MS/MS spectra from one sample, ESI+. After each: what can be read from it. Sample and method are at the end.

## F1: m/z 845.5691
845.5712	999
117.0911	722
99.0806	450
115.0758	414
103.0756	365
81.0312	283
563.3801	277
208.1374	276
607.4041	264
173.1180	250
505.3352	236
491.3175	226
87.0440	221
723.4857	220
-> By mass alone: 173.1180 C9H17O3+, 117.0911 C6H13O2+, 115.0758 C6H11O2+, 103.0756 C5H11O2+, 99.0806 C6H11O+, 87.0440 C4H7O2+. RT 2102 s.

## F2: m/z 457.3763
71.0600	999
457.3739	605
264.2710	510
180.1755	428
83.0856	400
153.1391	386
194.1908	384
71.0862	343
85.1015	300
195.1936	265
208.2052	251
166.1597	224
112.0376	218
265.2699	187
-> By mass alone: 166.1597 C11H20N+, 153.1391 C9H17N2+, 85.1015 C6H13+, 83.0856 C6H11+, 71.0862 C5H11+, 71.0600 C3H7N2+. RT 2103 s.

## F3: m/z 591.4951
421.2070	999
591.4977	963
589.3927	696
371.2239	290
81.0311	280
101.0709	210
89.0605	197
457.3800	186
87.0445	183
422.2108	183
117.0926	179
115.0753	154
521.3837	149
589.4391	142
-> By mass alone: 115.0753 C6H11O2+, 101.0709 C4H9N2O+, 89.0605 C4H9O2+, 87.0445 C4H7O2+. RT 2102 s.

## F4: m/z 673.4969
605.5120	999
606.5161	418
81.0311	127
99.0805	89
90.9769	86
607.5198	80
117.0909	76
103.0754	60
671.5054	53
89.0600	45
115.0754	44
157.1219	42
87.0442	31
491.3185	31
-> By mass alone: 103.0754 C5H11O2+, 99.0805 C6H11O+. RT 2119 s.

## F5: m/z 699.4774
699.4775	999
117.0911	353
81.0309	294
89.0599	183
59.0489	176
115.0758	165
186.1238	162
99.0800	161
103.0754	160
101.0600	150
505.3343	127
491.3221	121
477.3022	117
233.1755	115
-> By mass alone: 117.0911 C6H13O2+, 115.0758 C6H11O2+, 103.0754 C5H11O2+, 101.0600 C5H9O2+, 89.0599 C4H9O2+, 59.0489 C3H7O+. RT 2104 s.

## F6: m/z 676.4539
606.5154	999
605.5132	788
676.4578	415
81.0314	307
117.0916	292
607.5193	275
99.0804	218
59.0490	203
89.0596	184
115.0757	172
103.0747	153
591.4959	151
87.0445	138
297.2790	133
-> By mass alone: 117.0916 C6H13O2+, 115.0757 C6H11O2+, 99.0804 C6H11O+, 89.0596 C4H9O2+, 87.0445 C4H7O2+, 59.0490 C3H7O+. RT 2116 s.

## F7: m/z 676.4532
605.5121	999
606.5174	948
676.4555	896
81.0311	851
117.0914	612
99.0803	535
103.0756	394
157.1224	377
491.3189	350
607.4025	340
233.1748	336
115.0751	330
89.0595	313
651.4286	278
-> By mass alone: 157.1224 C9H17O2+, 117.0914 C6H13O2+, 103.0756 C5H11O2+, 99.0803 C6H11O+, 89.0595 C4H9O2+. RT 2112 s.

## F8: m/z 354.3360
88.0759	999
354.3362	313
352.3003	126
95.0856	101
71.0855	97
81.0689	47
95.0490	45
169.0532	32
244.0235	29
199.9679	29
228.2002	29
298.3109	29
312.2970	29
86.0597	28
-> C22H44NO2+; most likely C22H43NO2 as [M+H]+. No structure assigned. RT 2113 s.
Fragment ions: m/z 354.3362 C22H44NO2+ (precursor); m/z 95.0856 C7H11+; m/z 95.0490 C6H7O+; m/z 88.0759 C4H10NO+; m/z 71.0855 C5H11+

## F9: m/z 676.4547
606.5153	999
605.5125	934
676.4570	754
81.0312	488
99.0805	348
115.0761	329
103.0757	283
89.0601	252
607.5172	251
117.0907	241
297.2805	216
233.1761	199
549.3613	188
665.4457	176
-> By mass alone: 115.0761 C6H11O2+, 103.0757 C5H11O2+, 99.0805 C6H11O+, 89.0601 C4H9O2+. RT 2114 s.

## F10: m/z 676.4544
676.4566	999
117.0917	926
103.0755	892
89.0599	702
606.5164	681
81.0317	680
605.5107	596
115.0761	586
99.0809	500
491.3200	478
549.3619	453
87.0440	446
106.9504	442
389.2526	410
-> By mass alone: 117.0917 C6H13O2+, 115.0761 C6H11O2+, 103.0755 C5H11O2+, 99.0809 C6H11O+, 89.0599 C4H9O2+, 87.0440 C4H7O2+. RT 2107 s.

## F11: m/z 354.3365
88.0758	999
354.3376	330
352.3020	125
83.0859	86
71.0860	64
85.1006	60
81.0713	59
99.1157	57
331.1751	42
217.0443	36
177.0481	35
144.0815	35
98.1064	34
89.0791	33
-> C22H44NO2+; most likely C22H43NO2 as [M+H]+. No structure assigned. RT 2114 s.
Fragment ions: m/z 354.3376 C22H44NO2+ (precursor); m/z 88.0758 C4H10NO+; m/z 85.1006 C6H13+; m/z 83.0859 C6H11+; m/z 71.0860 C5H11+

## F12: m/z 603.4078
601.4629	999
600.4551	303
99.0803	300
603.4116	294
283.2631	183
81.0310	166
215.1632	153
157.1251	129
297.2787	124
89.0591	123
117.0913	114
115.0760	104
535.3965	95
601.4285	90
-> By mass alone: 117.0913 C6H13O2+, 115.0760 C6H11O2+. RT 2118 s.

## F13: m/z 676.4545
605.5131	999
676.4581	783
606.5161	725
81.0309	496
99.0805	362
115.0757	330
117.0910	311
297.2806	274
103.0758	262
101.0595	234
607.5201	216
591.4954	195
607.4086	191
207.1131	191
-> By mass alone: 117.0910 C6H13O2+, 115.0757 C6H11O2+, 103.0758 C5H11O2+, 99.0805 C6H11O+. RT 2113 s.

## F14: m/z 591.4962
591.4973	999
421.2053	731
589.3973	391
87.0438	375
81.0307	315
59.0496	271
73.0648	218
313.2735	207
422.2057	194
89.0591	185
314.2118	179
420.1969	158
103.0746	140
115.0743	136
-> By mass alone: 87.0438 C4H7O2+, 73.0648 C4H9O+, 59.0496 C3H7O+. RT 2106 s.

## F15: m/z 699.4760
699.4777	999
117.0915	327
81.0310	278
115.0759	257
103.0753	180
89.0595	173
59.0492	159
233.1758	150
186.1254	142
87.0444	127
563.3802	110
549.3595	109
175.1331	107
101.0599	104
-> By mass alone: 117.0915 C6H13O2+, 115.0759 C6H11O2+, 103.0753 C5H11O2+, 101.0599 C5H9O2+, 89.0595 C4H9O2+, 87.0444 C4H7O2+, 59.0492 C3H7O+. RT 2109 s.

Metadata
Organism or sample type: Streptomyces
MS platform: maXis
Preparation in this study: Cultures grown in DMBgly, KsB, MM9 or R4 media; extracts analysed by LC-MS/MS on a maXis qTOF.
Strain: DH12
Medium: R4
Project: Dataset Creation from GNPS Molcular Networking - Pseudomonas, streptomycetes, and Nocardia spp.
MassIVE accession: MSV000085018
